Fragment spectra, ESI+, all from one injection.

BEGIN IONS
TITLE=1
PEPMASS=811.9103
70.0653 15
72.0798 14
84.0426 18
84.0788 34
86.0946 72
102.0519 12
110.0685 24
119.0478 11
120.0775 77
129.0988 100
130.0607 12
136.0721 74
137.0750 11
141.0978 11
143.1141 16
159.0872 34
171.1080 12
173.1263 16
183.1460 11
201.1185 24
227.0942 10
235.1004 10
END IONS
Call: By mass alone: 72.0798 C4H10N+, 70.0653 C4H8N+. Possible markers: 70.0653 (proline immonium). Retention 350 s.

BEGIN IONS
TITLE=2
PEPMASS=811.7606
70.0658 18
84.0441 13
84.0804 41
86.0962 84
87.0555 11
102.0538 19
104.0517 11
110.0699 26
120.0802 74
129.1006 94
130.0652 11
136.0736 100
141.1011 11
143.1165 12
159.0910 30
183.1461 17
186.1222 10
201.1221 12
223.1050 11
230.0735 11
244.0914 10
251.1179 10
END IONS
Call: By mass alone: 110.0699 C5H8N3+, 102.0538 C4H8NO2+, 87.0555 C3H7N2O+, 86.0962 C5H12N+, 84.0804 C5H10N+, 84.0441 C4H6NO+. Possible markers: 110.0699 (histidine immonium), 86.0962 (leucine or isoleucine immonium), 84.0804 (lysine or pipecolate immonium). Retention 740 s.

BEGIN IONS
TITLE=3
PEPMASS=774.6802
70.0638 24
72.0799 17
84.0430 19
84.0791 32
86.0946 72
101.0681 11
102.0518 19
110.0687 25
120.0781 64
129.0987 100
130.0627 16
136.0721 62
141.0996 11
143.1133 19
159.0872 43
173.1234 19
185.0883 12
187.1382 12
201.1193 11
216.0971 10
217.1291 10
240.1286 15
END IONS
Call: By mass alone: 72.0799 C4H10N+. Retention 352 s.

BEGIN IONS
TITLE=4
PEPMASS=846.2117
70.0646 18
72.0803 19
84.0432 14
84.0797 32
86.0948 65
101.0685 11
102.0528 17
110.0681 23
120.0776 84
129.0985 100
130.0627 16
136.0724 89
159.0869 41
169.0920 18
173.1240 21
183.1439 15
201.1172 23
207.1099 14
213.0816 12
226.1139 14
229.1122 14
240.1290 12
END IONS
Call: By mass alone: 84.0797 C5H10N+, 84.0432 C4H6NO+, 72.0803 C4H10N+, 70.0646 C4H8N+. Possible markers: 84.0797 (lysine or pipecolate immonium), 70.0646 (proline immonium). Retention 343 s.

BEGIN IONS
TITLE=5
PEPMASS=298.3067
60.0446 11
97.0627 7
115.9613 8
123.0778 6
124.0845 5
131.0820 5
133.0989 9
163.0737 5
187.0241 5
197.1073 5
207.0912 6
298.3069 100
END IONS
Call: Best ion formula, uncertain: C19H40NO+. This scan alone may not settle the call. Retention 551 s.

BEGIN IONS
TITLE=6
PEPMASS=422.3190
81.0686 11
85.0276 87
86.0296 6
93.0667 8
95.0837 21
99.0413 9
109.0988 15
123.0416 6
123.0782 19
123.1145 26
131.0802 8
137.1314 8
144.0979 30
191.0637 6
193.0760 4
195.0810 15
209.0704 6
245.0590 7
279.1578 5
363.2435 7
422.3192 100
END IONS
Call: By mass alone: 137.1314 C10H17+, 131.0802 C5H11N2O2+, 85.0276 C4H5O2+, 81.0686 C6H9+. Retention 371 s.

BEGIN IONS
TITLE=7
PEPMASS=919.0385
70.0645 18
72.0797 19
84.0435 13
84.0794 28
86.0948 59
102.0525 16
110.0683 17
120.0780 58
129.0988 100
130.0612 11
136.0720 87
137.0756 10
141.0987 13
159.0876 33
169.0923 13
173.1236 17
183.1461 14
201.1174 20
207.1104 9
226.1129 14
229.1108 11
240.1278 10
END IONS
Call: By mass alone: 84.0794 C5H10N+, 84.0435 C4H6NO+, 72.0797 C4H10N+, 70.0645 C4H8N+. Possible markers: 84.0794 (lysine or pipecolate immonium), 70.0645 (proline immonium). Retention 346 s.

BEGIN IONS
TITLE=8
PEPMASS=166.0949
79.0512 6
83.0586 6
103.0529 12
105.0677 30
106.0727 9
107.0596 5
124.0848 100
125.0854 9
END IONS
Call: Mass differences fit C2H2O to 124.0848. By mass alone: 107.0596 C6H7N2+. Retention 635 s.

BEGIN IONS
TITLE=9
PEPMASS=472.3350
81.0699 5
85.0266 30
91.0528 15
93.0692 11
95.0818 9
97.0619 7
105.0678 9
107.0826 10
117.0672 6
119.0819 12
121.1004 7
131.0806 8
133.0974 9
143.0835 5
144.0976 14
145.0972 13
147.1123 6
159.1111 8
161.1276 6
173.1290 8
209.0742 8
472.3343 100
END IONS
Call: By mass alone: 161.1276 C7H17N2O2+, 131.0806 C5H11N2O2+, 121.1004 C9H13+, 93.0692 C7H9+, 91.0528 C7H7+, 81.0699 C6H9+. Possible markers: 91.0528 (benzyl or tropylium). Retention 388 s.

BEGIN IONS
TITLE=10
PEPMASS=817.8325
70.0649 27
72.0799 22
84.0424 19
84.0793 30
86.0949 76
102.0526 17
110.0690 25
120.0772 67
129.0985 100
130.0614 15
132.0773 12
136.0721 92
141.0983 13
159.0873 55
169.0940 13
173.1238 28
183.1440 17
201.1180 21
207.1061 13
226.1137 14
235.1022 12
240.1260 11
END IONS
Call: By mass alone: 72.0799 C4H10N+, 70.0649 C4H8N+. Possible markers: 70.0649 (proline immonium). Retention 342 s.

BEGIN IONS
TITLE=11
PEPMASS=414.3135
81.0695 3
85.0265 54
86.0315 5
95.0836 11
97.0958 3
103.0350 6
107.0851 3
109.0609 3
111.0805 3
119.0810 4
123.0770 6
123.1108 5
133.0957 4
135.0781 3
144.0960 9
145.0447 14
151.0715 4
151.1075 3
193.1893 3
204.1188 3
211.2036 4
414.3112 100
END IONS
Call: By mass alone: 133.0957 C5H13N2O2+, 119.0810 C4H11N2O2+, 107.0851 C8H11+. Retention 343 s.

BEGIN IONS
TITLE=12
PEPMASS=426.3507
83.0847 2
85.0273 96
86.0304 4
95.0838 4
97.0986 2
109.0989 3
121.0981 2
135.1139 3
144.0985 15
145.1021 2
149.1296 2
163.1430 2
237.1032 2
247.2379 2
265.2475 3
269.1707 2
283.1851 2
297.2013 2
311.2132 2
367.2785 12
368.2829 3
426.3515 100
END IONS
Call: Mass differences fit C3H9N to 367.2785. By mass alone: 85.0273 C4H5O2+. Retention 410 s.

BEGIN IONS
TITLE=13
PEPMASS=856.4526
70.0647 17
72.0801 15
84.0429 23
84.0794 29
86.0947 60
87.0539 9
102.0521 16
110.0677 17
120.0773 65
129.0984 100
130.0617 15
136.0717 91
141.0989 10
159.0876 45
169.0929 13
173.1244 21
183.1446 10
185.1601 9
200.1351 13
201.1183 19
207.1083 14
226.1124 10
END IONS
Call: By mass alone: 87.0539 C3H7N2O+, 72.0801 C4H10N+, 70.0647 C4H8N+. Possible markers: 70.0647 (proline immonium). Retention 344 s.

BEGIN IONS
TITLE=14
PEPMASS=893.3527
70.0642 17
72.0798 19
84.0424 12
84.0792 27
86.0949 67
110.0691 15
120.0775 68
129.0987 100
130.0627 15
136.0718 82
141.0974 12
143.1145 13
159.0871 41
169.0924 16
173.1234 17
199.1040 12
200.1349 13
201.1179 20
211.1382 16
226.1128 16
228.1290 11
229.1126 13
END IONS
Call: By mass alone: 72.0798 C4H10N+, 70.0642 C4H8N+. Possible markers: 70.0642 (proline immonium). Retention 344 s.

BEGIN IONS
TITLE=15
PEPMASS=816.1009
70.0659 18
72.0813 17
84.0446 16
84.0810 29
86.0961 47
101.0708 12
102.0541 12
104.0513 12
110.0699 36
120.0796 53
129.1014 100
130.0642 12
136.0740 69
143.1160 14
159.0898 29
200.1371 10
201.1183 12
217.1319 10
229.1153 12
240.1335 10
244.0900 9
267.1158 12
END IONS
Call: By mass alone: 130.0642 C9H8N+, 110.0699 C5H8N3+, 102.0541 C4H8NO2+, 101.0708 C4H9N2O+, 86.0961 C5H12N+, 84.0810 C5H10N+. Possible markers: 110.0699 (histidine immonium), 86.0961 (leucine or isoleucine immonium), 84.0810 (lysine or pipecolate immonium). Retention 735 s.

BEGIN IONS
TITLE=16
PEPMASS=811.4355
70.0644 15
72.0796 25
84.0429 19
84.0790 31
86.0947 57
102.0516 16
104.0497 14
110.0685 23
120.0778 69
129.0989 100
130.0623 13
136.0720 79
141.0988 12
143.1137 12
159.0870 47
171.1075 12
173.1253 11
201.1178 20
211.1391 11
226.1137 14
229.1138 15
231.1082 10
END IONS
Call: By mass alone: 72.0796 C4H10N+, 70.0644 C4H8N+. Retention 354 s.

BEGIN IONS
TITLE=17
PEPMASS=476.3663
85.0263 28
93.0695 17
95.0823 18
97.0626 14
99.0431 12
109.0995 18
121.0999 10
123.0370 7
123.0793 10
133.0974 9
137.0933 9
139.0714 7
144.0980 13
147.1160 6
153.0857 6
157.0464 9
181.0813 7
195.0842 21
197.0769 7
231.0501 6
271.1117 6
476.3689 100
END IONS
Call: By mass alone: 147.1160 C11H15+, 121.0999 C9H13+, 93.0695 C7H9+. Retention 415 s.

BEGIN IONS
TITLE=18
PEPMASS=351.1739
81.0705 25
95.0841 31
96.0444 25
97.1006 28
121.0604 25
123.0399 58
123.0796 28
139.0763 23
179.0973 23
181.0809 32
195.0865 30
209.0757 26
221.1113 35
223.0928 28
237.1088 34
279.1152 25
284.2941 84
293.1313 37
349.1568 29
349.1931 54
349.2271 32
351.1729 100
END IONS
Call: By mass alone: 123.0796 C8H11O+, 97.1006 C7H13+, 96.0444 C5H6NO+. Retention 594 s.

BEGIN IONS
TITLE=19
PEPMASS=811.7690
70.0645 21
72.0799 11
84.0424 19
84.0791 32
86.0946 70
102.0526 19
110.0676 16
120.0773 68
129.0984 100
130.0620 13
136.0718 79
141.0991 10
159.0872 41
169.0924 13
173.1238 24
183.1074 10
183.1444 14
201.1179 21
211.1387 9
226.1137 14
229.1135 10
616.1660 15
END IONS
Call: By mass alone: 72.0799 C4H10N+, 70.0645 C4H8N+. Possible markers: 70.0645 (proline immonium). Retention 343 s.

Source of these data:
Sample origin: Rattus sp.
Acquired on: maXis
Preparation in this study: C18 reversed-phase UHPLC with Bruker maXis Impact, positive polarity LC-MS/MS.
Run details: extract: dilution 1X; material: pelvic floor muscle
Study: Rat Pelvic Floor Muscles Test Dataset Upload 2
